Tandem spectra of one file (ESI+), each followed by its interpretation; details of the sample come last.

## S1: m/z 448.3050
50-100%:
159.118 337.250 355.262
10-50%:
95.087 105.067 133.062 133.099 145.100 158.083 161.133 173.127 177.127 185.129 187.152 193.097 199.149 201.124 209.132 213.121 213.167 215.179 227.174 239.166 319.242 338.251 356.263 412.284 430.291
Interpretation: Losses from the precursor: 2 H2O to 412.284. Main product ions: 355.262 C24H35O2+, 337.250 C24H33O+, 199.149 C15H19+. Likely formula C26H41NO5 ([M+H]+, ion C26H42NO5+). Observed at 450 s.

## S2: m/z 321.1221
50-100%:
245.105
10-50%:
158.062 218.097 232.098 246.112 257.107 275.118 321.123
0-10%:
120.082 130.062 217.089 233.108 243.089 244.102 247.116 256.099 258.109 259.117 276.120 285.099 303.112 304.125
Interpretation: Losses from the precursor: CH2O2 + H2O to 257.107. Peaks explained: 275.118 C18H15N2O+, 257.107 C18H13N2+, 233.108 C16H13N2+, 218.097 C16H12N+. Likely formula C19H16N2O3 ([M+H]+, ion C19H17N2O3+). Observed at 444 s.

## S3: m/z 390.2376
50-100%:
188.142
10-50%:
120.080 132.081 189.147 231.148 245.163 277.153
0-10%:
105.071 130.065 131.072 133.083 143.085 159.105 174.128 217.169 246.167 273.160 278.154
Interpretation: Fragments: 277.153 C15H21N2O3+, 188.142 C13H18N+. Ion formula probably C21H32N3O4+. Observed at 396 s.

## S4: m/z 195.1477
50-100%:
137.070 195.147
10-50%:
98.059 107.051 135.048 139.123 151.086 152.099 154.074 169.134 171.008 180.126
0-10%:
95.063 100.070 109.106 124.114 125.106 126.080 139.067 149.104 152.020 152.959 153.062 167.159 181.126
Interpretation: Fragments with one fitting formula: 139.123 C8H15N2+. Tentative formulas, best first: C11H19N2O+ (47% of fragment height). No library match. Observed at 399 s.

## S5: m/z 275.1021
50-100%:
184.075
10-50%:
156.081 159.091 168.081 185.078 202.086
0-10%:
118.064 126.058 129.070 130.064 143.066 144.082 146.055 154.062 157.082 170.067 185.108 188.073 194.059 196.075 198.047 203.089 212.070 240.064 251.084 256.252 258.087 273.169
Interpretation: Tentative formulas, best first: C14H15N2O4+ (62% of fragment height). If right, neutral C14H14N2O4, [M+H]+. Assuming C14H15N2O4+: peaks explained: 212.070 C13H10NO2+, 202.086 C12H12NO2+, 184.075 C12H10NO+, 168.081 C12H10N+, 159.091 C10H11N2+, 156.081 C11H10N+. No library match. Observed at 477 s.

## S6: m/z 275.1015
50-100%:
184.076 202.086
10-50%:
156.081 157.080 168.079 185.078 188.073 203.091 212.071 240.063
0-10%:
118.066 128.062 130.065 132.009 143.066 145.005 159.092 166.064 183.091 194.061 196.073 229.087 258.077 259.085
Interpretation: Tentative formulas, best first: C14H15N2O4+ (60% of fragment height). If right, neutral C14H14N2O4, [M+H]+. Assuming C14H15N2O4+: fragments: 212.071 C13H10NO2+, 202.086 C12H12NO2+, 184.076 C12H10NO+, 156.081 C11H10N+. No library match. Observed at 467 s.

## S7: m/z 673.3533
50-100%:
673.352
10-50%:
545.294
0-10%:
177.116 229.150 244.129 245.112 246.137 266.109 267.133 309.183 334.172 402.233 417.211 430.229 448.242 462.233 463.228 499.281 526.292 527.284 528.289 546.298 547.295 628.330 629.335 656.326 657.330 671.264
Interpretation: Losses from the precursor: NH3 to 656.326, CH3NO to 628.330. Fragment formulas: 656.326 C31H47N5NaO9+, 628.330 C30H47N5NaO8+, 547.295 C27H44N2NaO8+, 526.292 C29H40N3O6+. Likely formula C31H50N6O9 ([M+Na]+, ion C31H50N6NaO9+). Observed at 411 s.

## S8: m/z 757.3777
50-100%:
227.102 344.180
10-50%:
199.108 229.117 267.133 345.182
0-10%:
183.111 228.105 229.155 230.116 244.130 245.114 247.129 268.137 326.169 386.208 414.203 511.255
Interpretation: Peaks explained: 344.180 C15H26N3O6+, 267.133 C13H19N2O4+, 199.108 C9H15N2O3+. Ion formula probably C37H53N6O11+. Observed at 409 s.

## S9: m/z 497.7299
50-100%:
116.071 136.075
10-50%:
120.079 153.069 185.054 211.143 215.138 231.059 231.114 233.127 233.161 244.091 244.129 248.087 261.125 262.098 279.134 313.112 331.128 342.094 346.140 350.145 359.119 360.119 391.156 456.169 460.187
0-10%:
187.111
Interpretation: Fragments with one fitting formula: 116.071 C5H10NO2+. Formula: undetermined. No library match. Observed at 404 s.

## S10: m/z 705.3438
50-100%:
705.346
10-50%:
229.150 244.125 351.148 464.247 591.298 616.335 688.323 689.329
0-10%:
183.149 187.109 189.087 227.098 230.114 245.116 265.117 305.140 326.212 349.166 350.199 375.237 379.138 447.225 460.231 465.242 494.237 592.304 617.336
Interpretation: Formula: undetermined. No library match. Observed at 417 s.

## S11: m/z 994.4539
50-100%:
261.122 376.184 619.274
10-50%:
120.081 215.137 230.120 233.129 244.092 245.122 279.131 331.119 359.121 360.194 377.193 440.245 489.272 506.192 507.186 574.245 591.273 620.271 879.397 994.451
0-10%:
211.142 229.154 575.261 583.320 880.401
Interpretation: Fragments: 244.092 C9H14N3O5+, 233.129 C13H17N2O2+, 120.081 C8H10N+. Ion formula probably C47H64N9O15+. Observed at 405 s.

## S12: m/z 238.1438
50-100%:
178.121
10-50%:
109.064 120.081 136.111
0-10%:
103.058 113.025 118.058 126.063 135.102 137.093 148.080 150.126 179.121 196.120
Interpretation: The ion is C13H20NO3+. This scan alone may not settle the call. Observed at 433 s.

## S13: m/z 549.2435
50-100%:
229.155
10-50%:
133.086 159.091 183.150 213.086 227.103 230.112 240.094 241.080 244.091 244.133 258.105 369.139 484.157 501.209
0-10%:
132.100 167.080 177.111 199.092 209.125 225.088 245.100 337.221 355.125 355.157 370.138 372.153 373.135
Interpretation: Fragments with one fitting formula: 159.091 C10H11N2+, 133.086 C6H13O3+. Formula: undetermined. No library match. Observed at 402 s.

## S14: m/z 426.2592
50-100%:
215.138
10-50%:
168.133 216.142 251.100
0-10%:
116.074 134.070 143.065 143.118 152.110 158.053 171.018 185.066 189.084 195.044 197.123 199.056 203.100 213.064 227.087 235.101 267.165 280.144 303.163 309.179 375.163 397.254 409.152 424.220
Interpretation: Ion formula probably C21H36N3O6+. Observed at 435 s.
Chance of each structure for C21H35N3O6 [M+H]+: CC1(C)CCC(CC(NC(=O)C(CC2CC2)NC(=O)OC(C)(C)C)C(=O)O)C(=O)N1: 0.13; COC(=O)C(CC1CC(C)(C)NC1=O)NC(=O)C(CC1CC1)NC(=O)OC(C)(C)C: 0.04; not listed: 0.83

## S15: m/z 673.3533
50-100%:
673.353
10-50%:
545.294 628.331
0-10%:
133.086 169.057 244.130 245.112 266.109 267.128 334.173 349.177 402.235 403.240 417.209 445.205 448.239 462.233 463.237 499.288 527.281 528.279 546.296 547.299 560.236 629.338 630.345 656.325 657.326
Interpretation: Losses from the precursor: NH3 to 656.325, CH3NO to 628.331. Fragment formulas: 656.325 C31H47N5NaO9+, 628.331 C30H47N5NaO8+. Likely formula C31H50N6O9 ([M+Na]+, ion C31H50N6NaO9+). Observed at 412 s.

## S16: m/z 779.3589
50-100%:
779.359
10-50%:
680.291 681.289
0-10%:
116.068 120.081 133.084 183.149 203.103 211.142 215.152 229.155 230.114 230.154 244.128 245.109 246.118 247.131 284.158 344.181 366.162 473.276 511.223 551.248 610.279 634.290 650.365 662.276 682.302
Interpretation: Ion formula probably C37H52N6NaO11+. Another ion of the same compound would help confirm this. Observed at 410 s.

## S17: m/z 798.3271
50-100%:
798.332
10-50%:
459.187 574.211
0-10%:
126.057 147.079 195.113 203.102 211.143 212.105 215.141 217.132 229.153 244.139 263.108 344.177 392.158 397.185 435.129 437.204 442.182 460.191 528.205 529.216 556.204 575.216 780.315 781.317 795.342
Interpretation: Losses from the precursor: H2O to 780.315. Likely formula C35H49N7O13 ([M+Na]+, ion C35H49N7NaO13+). Another ion of the same compound would help confirm this. Observed at 459 s.

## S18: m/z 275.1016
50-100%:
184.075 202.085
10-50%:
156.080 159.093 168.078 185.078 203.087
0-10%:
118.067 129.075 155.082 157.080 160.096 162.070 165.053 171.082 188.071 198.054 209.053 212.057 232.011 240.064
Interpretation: Tentative formulas, best first: C14H15N2O4+ (53% of fragment height). If right, neutral C14H14N2O4, [M+H]+. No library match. Observed at 466 s.

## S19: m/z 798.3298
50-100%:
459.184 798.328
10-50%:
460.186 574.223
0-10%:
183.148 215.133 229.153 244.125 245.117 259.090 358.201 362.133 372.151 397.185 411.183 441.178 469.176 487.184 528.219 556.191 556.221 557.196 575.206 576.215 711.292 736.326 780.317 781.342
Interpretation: Likely formula C35H49N7O13 ([M+Na]+, ion C35H49N7NaO13+). Another ion of the same compound would help confirm this. Observed at 420 s.

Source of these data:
Species: Staphylococcus aureus
Acquired on: maXis
Study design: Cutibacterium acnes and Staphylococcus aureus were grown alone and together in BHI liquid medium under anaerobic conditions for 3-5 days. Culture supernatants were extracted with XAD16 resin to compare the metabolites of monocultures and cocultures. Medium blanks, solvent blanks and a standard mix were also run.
Sample metadata: material: culture supernatant XAD16 extract; medium: BHI liquid medium; treatment: monoculture; setting: anaerobic culture; method: C18 reversed phase, ESI positive, maXis Q-TOF; strain: JE2
Dataset: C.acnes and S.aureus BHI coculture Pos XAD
